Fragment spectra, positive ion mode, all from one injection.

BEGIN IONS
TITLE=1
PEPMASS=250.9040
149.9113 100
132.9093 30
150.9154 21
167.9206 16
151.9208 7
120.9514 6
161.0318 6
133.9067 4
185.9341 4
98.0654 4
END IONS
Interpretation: Likely inorganic or metal-containing ion. Estimated probability 0.80. Retention time: 0.5 min.

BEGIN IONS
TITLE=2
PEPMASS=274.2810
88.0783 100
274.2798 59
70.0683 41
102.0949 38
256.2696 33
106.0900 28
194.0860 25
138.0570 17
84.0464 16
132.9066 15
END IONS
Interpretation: Losses from the precursor: H2O to 256.2696. Retention time: 1.0 min.

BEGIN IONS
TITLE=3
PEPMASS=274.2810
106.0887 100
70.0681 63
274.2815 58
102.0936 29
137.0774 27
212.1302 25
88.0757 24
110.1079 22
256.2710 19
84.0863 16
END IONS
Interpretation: Losses from the precursor: H2O to 256.2710. Retention time: 0.7 min.

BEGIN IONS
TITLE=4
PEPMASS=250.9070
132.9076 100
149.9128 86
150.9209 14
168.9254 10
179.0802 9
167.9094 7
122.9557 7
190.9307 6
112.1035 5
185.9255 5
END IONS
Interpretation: Likely inorganic or metal-containing ion. Estimated probability 0.80. Retention time: 0.5 min.

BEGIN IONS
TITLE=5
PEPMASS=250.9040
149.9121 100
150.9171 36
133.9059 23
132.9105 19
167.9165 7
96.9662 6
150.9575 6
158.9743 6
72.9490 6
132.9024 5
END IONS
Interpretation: Likely inorganic or metal-containing ion. Estimated probability 0.80. Retention time: 0.5 min.

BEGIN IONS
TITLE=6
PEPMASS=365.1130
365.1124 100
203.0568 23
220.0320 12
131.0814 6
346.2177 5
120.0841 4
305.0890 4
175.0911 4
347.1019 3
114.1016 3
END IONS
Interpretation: Losses from the precursor: H2O to 347.1019. Retention time: 0.7 min.

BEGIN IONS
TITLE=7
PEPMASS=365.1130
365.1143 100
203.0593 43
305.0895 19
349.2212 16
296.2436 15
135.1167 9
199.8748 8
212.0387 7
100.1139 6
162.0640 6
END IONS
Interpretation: Losses from the precursor: C6H10O5 to 203.0593. Retention time: 0.7 min.

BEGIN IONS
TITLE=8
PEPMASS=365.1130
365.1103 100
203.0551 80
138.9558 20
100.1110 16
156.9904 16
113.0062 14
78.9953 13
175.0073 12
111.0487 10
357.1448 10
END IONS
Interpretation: Ranked ion formulas (unconfirmed): C16H21N4O2S2+ (59% of fragment height). Retention time: 0.7 min.

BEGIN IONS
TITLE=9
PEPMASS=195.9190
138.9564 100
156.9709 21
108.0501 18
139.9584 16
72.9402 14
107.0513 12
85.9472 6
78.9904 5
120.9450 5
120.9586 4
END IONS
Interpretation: Likely inorganic or metal-containing ion. Estimated probability 0.80. Retention time: 0.6 min.

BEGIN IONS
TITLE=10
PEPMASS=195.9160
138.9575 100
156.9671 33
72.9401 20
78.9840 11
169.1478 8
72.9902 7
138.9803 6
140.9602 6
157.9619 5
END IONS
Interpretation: Likely inorganic or metal-containing ion. Estimated probability 0.80. Retention time: 0.5 min.

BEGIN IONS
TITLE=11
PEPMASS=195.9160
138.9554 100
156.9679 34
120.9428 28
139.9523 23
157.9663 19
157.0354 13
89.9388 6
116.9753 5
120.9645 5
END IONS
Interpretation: Likely inorganic or metal-containing ion. Estimated probability 0.80. Retention time: 0.5 min.

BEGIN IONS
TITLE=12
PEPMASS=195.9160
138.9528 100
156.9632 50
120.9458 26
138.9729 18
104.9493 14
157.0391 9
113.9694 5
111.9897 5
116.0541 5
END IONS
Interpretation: Likely inorganic or metal-containing ion. Estimated probability 0.80. Retention time: 0.5 min.

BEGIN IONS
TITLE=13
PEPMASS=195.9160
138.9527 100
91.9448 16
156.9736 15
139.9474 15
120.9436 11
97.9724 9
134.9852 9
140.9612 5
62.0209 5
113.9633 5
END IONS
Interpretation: Likely inorganic or metal-containing ion. Estimated probability 0.65. Retention time: 0.5 min.

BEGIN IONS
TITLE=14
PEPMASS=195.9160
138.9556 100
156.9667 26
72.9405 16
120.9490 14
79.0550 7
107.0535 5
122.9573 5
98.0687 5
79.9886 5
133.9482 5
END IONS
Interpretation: Likely inorganic or metal-containing ion. Estimated probability 0.80. Retention time: 0.5 min.

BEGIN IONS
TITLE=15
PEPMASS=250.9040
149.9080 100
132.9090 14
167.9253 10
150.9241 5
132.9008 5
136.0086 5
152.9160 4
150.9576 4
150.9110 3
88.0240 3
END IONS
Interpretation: Likely inorganic or metal-containing ion. Estimated probability 0.80. Retention time: 0.5 min.

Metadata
Organism: Bacillus velezensis and Rhizoctonia solani
Instrument: Xevo G2 Q-Tof
Preparation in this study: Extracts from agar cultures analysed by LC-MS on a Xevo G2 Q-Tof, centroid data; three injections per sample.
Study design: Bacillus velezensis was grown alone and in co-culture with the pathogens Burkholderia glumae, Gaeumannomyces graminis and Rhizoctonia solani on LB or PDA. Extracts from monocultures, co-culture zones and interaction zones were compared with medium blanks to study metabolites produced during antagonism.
Setting: co-culture zone, B. velezensis side
Treatment: co-culture with R. solani
Data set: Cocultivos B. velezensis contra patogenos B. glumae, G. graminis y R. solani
